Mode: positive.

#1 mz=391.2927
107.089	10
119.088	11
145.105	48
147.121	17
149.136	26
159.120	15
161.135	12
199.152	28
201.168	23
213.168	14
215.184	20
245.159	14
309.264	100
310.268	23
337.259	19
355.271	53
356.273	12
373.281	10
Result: Mass differences fit H2O to 373.281, 2 H2O to 355.271, 3 H2O to 337.259. Observed at 470 s.

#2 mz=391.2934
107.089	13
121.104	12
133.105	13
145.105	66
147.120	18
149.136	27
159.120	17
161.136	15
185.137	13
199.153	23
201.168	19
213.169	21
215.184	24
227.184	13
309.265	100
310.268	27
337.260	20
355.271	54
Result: Mass differences fit 2 H2O to 355.271, 3 H2O to 337.260. Observed at 472 s.

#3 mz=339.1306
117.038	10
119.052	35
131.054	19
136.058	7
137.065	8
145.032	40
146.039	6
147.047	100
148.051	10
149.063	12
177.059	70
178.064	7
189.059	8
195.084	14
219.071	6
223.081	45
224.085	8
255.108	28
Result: Tentative composition C19H19N2O4+. This scan alone may not settle the call. Some main peaks are unassigned, so the spectrum may be mixed. Observed at 473 s.

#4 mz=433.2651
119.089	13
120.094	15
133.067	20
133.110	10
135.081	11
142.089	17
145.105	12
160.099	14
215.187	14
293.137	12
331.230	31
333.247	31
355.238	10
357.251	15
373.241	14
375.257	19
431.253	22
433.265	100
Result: Mass differences fit C2H4O2 to 373.241. Observed at 477 s.

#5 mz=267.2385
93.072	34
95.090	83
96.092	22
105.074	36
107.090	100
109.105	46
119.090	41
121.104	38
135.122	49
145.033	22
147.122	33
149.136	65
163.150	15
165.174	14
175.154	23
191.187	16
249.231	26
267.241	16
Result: No annotation. Observed at 484 s.

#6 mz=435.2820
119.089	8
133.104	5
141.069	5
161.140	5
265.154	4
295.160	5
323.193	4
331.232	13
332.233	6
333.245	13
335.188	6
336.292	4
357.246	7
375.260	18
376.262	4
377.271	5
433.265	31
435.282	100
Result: Mass differences fit C2H4O2 to 375.260. Small ions: 161.140 C6H17N4O+. Observed at 500 s.

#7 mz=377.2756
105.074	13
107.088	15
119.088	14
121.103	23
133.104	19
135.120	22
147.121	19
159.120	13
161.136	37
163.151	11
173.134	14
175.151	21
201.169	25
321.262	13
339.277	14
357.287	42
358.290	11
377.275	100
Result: Small ions: 121.103 C9H13+. Observed at 507 s.

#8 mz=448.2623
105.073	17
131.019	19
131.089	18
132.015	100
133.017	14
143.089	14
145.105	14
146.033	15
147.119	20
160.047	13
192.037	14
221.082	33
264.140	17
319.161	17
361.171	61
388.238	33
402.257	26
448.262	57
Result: Mass differences fit CH2O2 to 402.257, C2H4O2 to 388.238. Observed at 507 s.

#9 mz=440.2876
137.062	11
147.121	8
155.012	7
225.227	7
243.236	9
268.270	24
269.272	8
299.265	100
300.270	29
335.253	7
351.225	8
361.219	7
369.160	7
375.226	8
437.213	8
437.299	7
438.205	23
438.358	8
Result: Mass differences fit C2H8NO4P to 299.265. Observed at 511 s.

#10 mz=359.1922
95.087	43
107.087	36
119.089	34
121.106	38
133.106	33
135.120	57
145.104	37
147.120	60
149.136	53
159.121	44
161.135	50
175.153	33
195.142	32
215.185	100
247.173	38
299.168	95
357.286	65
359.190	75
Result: Small ions: 107.087 C8H11+, 95.087 C7H11+. Observed at 512 s.

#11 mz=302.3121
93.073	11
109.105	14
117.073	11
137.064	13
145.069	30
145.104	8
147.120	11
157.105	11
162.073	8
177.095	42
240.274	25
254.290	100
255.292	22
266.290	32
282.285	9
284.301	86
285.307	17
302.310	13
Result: Mass differences fit H2O to 284.301, 2 H2O to 266.290. Observed at 515 s.

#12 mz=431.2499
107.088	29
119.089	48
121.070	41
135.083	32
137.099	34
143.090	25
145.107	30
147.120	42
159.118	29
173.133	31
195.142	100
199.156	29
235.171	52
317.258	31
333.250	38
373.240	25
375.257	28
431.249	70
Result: Unknown. Observed at 516 s.

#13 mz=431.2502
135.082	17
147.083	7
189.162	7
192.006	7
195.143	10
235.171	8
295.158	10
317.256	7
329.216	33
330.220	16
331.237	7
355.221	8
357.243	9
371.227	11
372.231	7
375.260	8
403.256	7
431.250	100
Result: Mass differences fit CO to 403.256, C2H4O2 to 371.227. Observed at 523 s.

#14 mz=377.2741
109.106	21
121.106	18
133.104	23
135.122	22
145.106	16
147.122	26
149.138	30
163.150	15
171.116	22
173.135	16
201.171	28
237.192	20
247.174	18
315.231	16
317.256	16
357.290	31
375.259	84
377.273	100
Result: Mass differences fit C2H4O2 to 317.256. Small ions: 149.138 C5H17N4O+. Observed at 523 s.

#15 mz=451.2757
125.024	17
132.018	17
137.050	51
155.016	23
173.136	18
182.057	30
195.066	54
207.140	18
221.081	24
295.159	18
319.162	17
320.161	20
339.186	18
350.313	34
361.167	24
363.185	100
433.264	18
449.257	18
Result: Ranked ion formulas (unconfirmed): C23H39N4O3S+ 0.09. Mass differences fit H2O to 433.264. Observed at 524 s.

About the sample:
Species: Homo sapiens
MS platform: maXis
Study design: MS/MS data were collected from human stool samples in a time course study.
Method: maXis instrument, MS/MS
Material: stool
Data set: Human Stool Study from Human Stool
